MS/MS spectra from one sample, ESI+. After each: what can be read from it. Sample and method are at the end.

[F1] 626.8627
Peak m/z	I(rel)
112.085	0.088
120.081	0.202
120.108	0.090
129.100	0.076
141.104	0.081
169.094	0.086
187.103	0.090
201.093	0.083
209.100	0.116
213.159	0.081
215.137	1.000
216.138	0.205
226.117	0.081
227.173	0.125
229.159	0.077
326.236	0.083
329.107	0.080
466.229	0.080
Fragments with one fitting formula: 141.104 C7H13N2O+. It comes off at 4.8 min.

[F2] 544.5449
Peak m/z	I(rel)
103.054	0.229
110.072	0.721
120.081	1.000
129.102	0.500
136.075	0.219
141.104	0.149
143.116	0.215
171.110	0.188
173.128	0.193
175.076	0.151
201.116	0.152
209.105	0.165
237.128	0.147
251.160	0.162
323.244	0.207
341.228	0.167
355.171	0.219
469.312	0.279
Fragments with one fitting formula: 141.104 C7H13N2O+. It comes off at 5.0 min.

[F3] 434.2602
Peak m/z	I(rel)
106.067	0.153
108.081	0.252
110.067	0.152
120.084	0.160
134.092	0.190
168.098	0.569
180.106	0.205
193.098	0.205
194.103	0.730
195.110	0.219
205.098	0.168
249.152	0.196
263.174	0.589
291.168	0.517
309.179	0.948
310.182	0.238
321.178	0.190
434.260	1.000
Ion formula probably C23H36N3O5+. A better scan would help confirm this. It comes off at 5.1 min.
Assigned peaks: 434.260 C23H36N3O5+ precursor; 321.178 C17H25N2O4+ loss of C6H11NO; 309.179 C16H25N2O4+ loss of C7H11NO; 291.168 C16H23N2O3+ loss of C7H13NO2; 263.174 C15H23N2O2+ loss of C8H13NO3; 205.098 C11H13N2O2+; 194.103 C7H16NO5+; 193.098 C10H13N2O2+; 168.098 C4H14N3O4+; 134.092 C4H12N3O2+; 108.081 C7H10N+; 106.067 C7H8N+

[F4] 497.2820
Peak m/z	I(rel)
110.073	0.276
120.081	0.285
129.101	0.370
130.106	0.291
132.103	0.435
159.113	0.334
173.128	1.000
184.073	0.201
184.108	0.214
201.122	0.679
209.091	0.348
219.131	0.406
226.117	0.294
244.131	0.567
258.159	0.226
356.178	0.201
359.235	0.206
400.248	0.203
No annotation. It comes off at 5.3 min.

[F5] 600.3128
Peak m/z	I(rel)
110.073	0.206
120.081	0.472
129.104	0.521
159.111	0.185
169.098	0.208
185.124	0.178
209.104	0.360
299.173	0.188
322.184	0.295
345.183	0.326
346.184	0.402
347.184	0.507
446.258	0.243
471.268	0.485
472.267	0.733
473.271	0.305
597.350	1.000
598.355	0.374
Mass differences fit C5H7NO3 to 471.268. It comes off at 5.4 min.

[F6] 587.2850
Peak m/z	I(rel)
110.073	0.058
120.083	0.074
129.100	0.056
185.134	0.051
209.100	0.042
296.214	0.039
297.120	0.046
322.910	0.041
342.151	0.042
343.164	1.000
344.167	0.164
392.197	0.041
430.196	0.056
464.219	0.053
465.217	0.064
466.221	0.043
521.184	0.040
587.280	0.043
Ion formula probably C33H39N4O6+. It comes off at 5.4 min.
Ranked candidates for C33H38N4O6 [M+H]+: Phycourobilin, C=CC1=C(C)C(CC2=NC(=Cc3[nH]c(CC4NC(=O)C(C)=C4C=C)c(C)c3CCC(=O)O)C(CCC(=O)O)=C2C)NC1=O (11%); something else (89%)
Assigned peaks: 587.280 C33H39N4O6+ precursor; 466.221 C27H32NO6+ loss of C6H7N3; 430.196 C22H28N3O6+ loss of C11H11N; 342.151 C23H20NO2+; 297.120 C12H17N4O5+; 185.134 C14H17+; 120.083 C8H10N+

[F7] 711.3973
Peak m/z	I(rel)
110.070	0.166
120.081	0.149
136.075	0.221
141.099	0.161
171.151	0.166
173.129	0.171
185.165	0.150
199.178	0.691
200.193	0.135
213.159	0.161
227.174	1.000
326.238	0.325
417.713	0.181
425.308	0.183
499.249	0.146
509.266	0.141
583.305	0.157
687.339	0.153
Unassigned. It comes off at 5.5 min.

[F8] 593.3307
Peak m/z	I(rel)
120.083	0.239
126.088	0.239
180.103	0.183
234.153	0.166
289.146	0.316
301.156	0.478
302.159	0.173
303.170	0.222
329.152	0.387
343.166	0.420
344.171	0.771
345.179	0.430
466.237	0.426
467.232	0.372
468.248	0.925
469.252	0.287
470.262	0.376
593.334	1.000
Likely formula C33H44N4O6 ([M+H]+, ion C33H45N4O6+). It comes off at 6.0 min.
Ranked candidates for C33H44N4O6 [M+H]+: Urobilinogen, CCC1=C(C)C(Cc2[nH]c(Cc3[nH]c(CC4NC(=O)C(C)=C4CC)c(C)c3CCC(=O)O)c(CCC(=O)O)c2C)NC1=O (46%); something else (54%)
Assigned peaks: 593.334 C33H45N4O6+ precursor; 470.262 C26H36N3O5+ loss of C7H9NO; 180.103 C10H14NO2+

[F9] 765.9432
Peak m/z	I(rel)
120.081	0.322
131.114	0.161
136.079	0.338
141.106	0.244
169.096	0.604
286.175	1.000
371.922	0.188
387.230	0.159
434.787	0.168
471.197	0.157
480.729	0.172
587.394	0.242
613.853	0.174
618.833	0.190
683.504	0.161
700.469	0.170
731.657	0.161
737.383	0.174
Unknown. It comes off at 7.3 min.

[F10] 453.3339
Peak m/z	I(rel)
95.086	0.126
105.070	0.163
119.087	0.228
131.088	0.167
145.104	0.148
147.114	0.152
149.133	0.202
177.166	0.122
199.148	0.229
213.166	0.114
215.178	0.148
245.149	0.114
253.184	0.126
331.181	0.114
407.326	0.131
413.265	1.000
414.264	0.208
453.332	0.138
Ion formula probably C30H45O3+. A better scan would help confirm this. Some main peaks are unassigned, so the spectrum may be mixed. It comes off at 7.9 min.

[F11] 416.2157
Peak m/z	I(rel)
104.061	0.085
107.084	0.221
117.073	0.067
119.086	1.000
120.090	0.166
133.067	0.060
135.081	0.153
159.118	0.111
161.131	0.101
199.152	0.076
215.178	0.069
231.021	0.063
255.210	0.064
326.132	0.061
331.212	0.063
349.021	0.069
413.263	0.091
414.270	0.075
Ion formula probably C24H31O6+. What was isolated is the M+1 isotope of that ion. It comes off at 7.9 min.

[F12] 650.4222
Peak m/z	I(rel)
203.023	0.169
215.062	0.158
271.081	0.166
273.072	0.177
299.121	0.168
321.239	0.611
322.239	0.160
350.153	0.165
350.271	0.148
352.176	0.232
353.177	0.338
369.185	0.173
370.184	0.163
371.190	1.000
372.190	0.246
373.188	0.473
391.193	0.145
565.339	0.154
Ranked ion formulas (unconfirmed): C36H60NO9+ (96% of fragment height). It comes off at 11.0 min.

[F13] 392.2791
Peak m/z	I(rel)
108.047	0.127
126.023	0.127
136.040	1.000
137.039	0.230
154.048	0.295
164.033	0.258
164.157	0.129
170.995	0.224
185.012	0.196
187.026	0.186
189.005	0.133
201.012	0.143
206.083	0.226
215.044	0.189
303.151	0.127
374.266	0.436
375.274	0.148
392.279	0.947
Ion formula probably C23H38NO4+. It comes off at 12.3 min.

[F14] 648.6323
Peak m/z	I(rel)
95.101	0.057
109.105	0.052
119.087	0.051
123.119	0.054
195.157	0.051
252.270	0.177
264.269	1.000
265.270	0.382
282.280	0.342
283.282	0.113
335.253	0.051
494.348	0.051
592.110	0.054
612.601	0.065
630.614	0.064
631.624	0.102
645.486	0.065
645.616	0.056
A weak lead: Cer 42:2;O2, C42H81NO3, [M+H]+. It comes off at 13.5 min.
Assigned peaks: 630.614 C42H80NO2+ loss of H2O; 612.601 C42H78NO+ loss of 2 H2O; 282.280 C18H36NO+; 264.269 C18H34N+; 252.270 C17H34N+; 123.119 C9H15+; 119.087 C9H11+

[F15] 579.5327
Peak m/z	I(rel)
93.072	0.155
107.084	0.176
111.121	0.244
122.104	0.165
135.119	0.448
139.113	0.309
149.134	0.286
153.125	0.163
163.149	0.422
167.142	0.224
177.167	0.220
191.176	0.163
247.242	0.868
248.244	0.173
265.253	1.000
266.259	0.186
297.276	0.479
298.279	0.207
Ion formula probably C37H71O4+. It comes off at 14.8 min.
Assigned peaks: 297.276 C19H37O2+; 265.253 C18H33O+; 247.242 C18H31+; 167.142 C11H19O+; 163.149 C12H19+; 149.134 C11H17+; 139.113 C9H15O+; 135.119 C10H15+; 107.084 C8H11+

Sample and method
Organism or sample type: Homo sapiens
MS platform: maXis
Study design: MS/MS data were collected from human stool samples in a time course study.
Method: maXis instrument, MS/MS
Material: stool
Study: Human Stool Study from Human Stool
